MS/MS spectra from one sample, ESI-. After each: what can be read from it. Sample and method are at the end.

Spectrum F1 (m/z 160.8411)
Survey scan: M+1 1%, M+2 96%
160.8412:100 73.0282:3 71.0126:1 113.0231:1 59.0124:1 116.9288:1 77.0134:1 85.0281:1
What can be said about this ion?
Not annotated. Observed at 87 s. Collision energy 30.

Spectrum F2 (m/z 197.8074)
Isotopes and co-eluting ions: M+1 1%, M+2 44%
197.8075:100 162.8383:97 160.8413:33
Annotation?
Likely inorganic or metal-containing ion. A better scan would help confirm this. (p = 0.78). Observed at 87 s. Collision energy 30.

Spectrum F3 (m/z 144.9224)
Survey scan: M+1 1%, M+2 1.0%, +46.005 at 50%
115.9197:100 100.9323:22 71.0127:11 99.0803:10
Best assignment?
Likely inorganic or metal-containing ion. (p = 0.80). Observed at 88 s. Collision energy 30.

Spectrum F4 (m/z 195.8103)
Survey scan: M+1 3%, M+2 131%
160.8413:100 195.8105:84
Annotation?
Likely inorganic or metal-containing ion. (p = 0.80). Observed at 88 s. Collision energy 30.

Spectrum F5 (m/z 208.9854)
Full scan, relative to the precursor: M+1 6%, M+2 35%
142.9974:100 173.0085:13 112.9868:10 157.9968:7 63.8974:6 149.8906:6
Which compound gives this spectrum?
[M+Cl]- of C6H6O6; a weak lead is Dehydroascorbic acid, O=C1OC(C(O)CO)C(=O)C1=O or something close to it. (p = 0.55). Observed at 89 s. Collision energy 30.
Possible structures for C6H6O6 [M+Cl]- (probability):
Dehydroascorbic acid, O=C1OC(C(O)CO)C(=O)C1=O: 39%
other: 61%
Assigned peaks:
m/z 112.9868 C4HO4- (loss of C2H5ClO2)
m/z 142.9974 C5H3O5- (loss of CH3ClO)
m/z 173.0085 C6H5O6- (loss of HCl)

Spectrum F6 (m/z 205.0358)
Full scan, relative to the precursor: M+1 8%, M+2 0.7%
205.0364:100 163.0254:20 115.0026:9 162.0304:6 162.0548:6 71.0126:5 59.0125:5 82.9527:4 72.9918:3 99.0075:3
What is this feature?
Neutral losses: C5H8O4 to 72.9918. Observed at 90 s. Collision energy 30.

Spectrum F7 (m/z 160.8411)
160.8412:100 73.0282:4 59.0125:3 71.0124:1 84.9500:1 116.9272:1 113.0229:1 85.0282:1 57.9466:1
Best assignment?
Unknown. Observed at 90 s. Collision energy 30.

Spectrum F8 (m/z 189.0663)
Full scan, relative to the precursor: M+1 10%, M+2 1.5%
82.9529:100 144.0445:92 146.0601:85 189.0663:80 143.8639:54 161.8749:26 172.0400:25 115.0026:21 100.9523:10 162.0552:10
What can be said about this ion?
Likely formula C10H10N2O2 ([M-H]-, ion C10H9N2O2-). Observed at 91 s. Collision energy 30.

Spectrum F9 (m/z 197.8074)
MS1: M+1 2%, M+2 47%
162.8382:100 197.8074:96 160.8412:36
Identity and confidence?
Likely inorganic or metal-containing ion. A better scan would help confirm this. (p = 0.78). Observed at 91 s. Collision energy 30.

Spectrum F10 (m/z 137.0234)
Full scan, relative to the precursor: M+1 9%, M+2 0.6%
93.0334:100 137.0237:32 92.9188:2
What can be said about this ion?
Likely formula C7H6O3 ([M-H]-, ion C7H5O3-). A better scan would help confirm this. (p = 0.72). Observed at 91 s. Collision energy 30.
Possible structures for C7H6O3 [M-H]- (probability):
Salicylic acid, O=C(O)c1ccccc1O: 23%
4-Hydroxybenzoic acid, O=C(O)c1ccc(O)cc1: 12%
O=C(O)C1=CC(=CO)C=C1: 7%
3-hydroxybenzoic acid, O=C(O)c1cccc(O)c1: 7%
other: 51%
Assigned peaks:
m/z 93.0334 C6H5O- (loss of CO2)
m/z 137.0237 C7H5O3- precursor

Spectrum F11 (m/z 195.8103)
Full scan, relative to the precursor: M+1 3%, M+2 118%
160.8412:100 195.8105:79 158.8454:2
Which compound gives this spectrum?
Likely inorganic or metal-containing ion. (p = 0.80). Observed at 92 s. Collision energy 30.

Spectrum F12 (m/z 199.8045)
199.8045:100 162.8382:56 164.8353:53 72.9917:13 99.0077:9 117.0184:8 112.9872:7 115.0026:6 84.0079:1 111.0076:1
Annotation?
Likely inorganic or metal-containing ion. (p = 0.80). Observed at 93 s. Collision energy 30.

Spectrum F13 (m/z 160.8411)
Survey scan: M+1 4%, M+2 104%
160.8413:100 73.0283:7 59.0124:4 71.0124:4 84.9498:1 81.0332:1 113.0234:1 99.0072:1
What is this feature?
Unknown. Observed at 94 s. Collision energy 30.

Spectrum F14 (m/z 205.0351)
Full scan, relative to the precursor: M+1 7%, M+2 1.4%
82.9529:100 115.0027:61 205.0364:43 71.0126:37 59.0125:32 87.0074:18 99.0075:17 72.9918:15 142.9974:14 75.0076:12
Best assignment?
Likely formula C7H10O7 ([M-H]-, ion C7H9O7-). (p = 0.91). Observed at 94 s. Collision energy 30.
Assigned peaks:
m/z 59.0125 C2H3O2-
m/z 71.0126 C3H3O2-
m/z 72.9918 C2HO3-
m/z 75.0076 C2H3O3-
m/z 87.0074 C3H3O3-
m/z 99.0075 C4H3O3-
m/z 115.0027 C4H3O4- (loss of C3H6O3)
m/z 142.9974 C5H3O5- (loss of C2H6O2)

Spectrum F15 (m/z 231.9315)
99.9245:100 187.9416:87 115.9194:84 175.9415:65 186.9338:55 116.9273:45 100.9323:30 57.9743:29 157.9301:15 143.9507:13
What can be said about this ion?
Likely inorganic or metal-containing ion. (p = 0.80). Observed at 94 s. Collision energy 30.

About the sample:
Organism: Arabidopsis thaliana
Instrument: Thermo Q Exactive HF hybrid Orbitrap
Material: plant tissue
Method: HILIC amide, negative mode
Data set: Arabidopsis Nit1 knockout metabolomics
